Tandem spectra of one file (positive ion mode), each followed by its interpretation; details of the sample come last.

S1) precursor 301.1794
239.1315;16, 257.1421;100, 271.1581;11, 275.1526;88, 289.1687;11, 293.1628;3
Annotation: Likely metal adduct ion.

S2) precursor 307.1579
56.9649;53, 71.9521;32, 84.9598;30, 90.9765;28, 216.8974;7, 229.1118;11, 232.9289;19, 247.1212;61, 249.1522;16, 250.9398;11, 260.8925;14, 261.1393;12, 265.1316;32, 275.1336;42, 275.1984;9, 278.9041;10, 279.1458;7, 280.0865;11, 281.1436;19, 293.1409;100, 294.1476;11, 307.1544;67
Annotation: Probably not a sample metabolite as such: calcium adduct ion, CaC17H26NNa+.

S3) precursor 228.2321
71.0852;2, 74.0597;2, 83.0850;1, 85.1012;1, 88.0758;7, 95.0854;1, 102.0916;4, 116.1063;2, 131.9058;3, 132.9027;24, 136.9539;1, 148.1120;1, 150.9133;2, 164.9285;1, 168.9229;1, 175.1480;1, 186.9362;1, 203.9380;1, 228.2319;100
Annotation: Tentative composition C14H30NO+.

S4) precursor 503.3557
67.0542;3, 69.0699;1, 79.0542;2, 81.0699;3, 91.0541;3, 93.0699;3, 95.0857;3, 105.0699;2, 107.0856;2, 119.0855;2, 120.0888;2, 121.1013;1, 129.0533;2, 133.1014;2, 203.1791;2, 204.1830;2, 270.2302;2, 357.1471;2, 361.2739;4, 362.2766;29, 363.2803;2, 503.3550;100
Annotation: By mass alone: 133.1014 C10H13+, 119.0855 C9H11+, 107.0856 C8H11+, 105.0699 C8H9+, 95.0857 C7H11+, 93.0699 C7H9+, 91.0541 C7H7+, 81.0699 C6H9+, 79.0542 C6H7+, 67.0542 C5H7+.

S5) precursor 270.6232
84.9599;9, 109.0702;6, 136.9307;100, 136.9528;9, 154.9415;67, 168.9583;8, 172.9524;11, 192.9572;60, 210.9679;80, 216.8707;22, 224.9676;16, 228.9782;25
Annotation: Likely inorganic or metal-containing ion.

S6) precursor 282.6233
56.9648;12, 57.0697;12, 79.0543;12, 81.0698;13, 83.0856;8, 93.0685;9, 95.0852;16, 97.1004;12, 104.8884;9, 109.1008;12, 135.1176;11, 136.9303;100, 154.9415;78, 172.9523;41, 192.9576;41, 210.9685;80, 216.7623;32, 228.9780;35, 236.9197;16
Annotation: Likely inorganic or metal-containing ion.

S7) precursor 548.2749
67.0542;10 (C5H7+), 79.0542;11 (C6H7+), 81.0697;8 (C6H9+), 91.0542;12 (C7H7+), 93.0698;11 (C7H9+), 95.0855;7 (C7H11+), 105.0699;8 (C8H9+), 107.0854;6 (C8H11+), 117.0696;5 (C9H9+), 119.0852;8 (C9H11+), 120.9660;85, 131.0857;7 (C10H11+), 133.1010;5 (C10H13+), 145.9974;8 (C2H6NNaO3P+), 164.0080;85 (C2H8NNaO4P+), 195.0025;6 (C3H9NaO6P+), 385.2730;38 (C25H37O3+), 386.2731;6, 407.2550;53 (C25H36NaO3+), 408.2580;6, 505.2314;100 (C25H39NaO7P+ (loss of C2H5N)), 506.2354;14
Annotation: A weak lead: LPE 22:6, C27H44NO7P, [M+Na]+.

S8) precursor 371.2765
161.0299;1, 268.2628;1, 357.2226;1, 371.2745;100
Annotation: Likely siloxane background ion. A better scan would help confirm this.

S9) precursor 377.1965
297.2394;100 (C16H34NaO3+ (loss of SO3)), 298.2429;5
Annotation: C16H34NaO6S+; most likely C16H34O6S as [M+Na]+. No structure assigned. Likely class: Organic sulfuric acids and derivatives.
Chance of each structure for C16H34O6S [M+Na]+: 2-(2-dodecoxyethoxy)ethyl hydrogen sulfate, CCCCCCCCCCCCOCCOCCOS(=O)(=O)O 41% | other 59%

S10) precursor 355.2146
57.0701;10 (C4H9+), 71.0855;10 (C5H11+), 85.1013;6 (C6H13+), 89.0597;30 (C4H9O2+), 107.0703;100 (C4H11O3+), 323.1609;28, 341.2397;7
Annotation: Likely 2-(2-dodecoxyethoxy)ethyl hydrogen sulfate, CCCCCCCCCCCCOCCOCCOS(=O)(=O)O or a close isomer (C16H34O6S, [M+H]+).
Chance of each structure for C16H34O6S [M+H]+: 2-(2-dodecoxyethoxy)ethyl hydrogen sulfate, CCCCCCCCCCCCOCCOCCOS(=O)(=O)O 70% | other 30%

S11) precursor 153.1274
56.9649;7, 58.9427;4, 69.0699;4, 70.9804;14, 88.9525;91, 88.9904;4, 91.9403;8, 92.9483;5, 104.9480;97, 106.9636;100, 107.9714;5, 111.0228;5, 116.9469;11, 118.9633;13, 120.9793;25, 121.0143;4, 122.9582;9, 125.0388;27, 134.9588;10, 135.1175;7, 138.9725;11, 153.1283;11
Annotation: Tentative composition C10H17O+. This spectrum alone may not be enough to confirm it. Much of the strong signal is not assigned to this ion.

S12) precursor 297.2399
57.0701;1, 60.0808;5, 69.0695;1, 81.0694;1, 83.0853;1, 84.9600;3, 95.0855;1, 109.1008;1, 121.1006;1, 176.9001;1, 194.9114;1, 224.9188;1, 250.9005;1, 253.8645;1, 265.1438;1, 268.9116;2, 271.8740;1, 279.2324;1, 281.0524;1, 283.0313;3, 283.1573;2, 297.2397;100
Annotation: By mass alone: 121.1006 C9H13+, 95.0855 C7H11+, 83.0853 C6H11+, 81.0694 C6H9+, 69.0695 C5H9+, 60.0808 C3H10N+, 57.0701 C4H9+.

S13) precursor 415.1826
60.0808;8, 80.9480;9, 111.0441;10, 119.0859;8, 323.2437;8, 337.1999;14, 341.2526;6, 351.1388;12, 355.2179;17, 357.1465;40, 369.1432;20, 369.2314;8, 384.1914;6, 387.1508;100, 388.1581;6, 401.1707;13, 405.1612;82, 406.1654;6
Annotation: Precursor loses C2H4 to 387.1508. By mass alone: 119.0859 C9H11+, 111.0441 C6H7O2+, 60.0808 C3H10N+.

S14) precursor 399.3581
296.2943;100 (C19H38NO+), 297.2974;7
Annotation: Likely pendecamaine, CCCCCCCCCCCCCCCC(=O)NCCC[N+](C)(C)CC(=O)[O-] or a close isomer (C23H46N2O3, [M+H]+).
Chance of each structure for C23H46N2O3 [M+H]+: pendecamaine, CCCCCCCCCCCCCCCC(=O)NCCC[N+](C)(C)CC(=O)[O-] 81% | other 19%

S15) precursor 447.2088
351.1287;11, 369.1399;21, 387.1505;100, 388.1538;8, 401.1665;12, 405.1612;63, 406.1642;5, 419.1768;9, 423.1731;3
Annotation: Precursor loses C3H6 to 405.1612, C2H6O to 401.1665.

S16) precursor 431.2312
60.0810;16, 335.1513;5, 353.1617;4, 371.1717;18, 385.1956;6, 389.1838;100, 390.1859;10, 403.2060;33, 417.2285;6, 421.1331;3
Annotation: Precursor loses C3H6 to 389.1838. By mass alone: 60.0810 C3H10N+.

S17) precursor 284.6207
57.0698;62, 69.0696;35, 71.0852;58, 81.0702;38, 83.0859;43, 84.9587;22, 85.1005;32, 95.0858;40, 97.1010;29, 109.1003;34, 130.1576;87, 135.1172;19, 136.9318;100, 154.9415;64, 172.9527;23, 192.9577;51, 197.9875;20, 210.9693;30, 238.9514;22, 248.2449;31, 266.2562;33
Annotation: By mass alone: 83.0859 C6H11+, 81.0702 C6H9+, 71.0852 C5H11+, 69.0696 C5H9+, 57.0698 C4H9+.

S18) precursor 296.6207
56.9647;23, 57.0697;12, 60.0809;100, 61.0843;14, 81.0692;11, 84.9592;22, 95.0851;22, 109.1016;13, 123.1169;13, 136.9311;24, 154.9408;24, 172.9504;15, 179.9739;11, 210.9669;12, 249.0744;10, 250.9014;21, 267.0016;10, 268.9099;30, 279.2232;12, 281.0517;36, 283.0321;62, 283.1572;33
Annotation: By mass alone: 95.0851 C7H11+, 60.0809 C3H10N+, 57.0697 C4H9+.

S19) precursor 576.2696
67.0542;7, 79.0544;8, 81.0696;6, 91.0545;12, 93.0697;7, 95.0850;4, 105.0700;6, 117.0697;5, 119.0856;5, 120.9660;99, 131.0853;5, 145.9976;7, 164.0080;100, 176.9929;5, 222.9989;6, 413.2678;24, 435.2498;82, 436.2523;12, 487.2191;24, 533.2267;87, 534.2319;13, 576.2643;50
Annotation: Precursor loses C2H8NO4P to 435.2498. By mass alone: 119.0856 C9H11+, 117.0697 C9H9+, 105.0700 C8H9+, 93.0697 C7H9+, 91.0545 C7H7+, 81.0696 C6H9+, 79.0544 C6H7+, 67.0542 C5H7+.

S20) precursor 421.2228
341.2657;100 (C18H38NaO4+ (loss of SO3)), 342.2696;6, 421.2274;9 (C18H38NaO7S+ (precursor))
Annotation: Likely 2-[2-(2-dodecoxyethoxy)ethoxy]ethyl hydrogen sulfate, CCCCCCCCCCCCOCCOCCOCCOS(=O)(=O)O or a close isomer (C18H38O7S, [M+Na]+).
Chance of each structure for C18H38O7S [M+Na]+: 2-[2-(2-dodecoxyethoxy)ethoxy]ethyl hydrogen sulfate, CCCCCCCCCCCCOCCOCCOCCOS(=O)(=O)O 73% | other 27%

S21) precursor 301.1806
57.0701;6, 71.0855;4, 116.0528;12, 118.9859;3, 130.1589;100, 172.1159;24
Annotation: By mass alone: 130.1589 C8H20N+, 57.0701 C4H9+.

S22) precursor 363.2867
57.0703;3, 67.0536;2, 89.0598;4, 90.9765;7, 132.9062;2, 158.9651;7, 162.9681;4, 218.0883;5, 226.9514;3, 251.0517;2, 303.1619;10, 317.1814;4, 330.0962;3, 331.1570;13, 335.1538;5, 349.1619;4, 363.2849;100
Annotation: By mass alone: 89.0598 C4H9O2+, 57.0703 C4H9+.
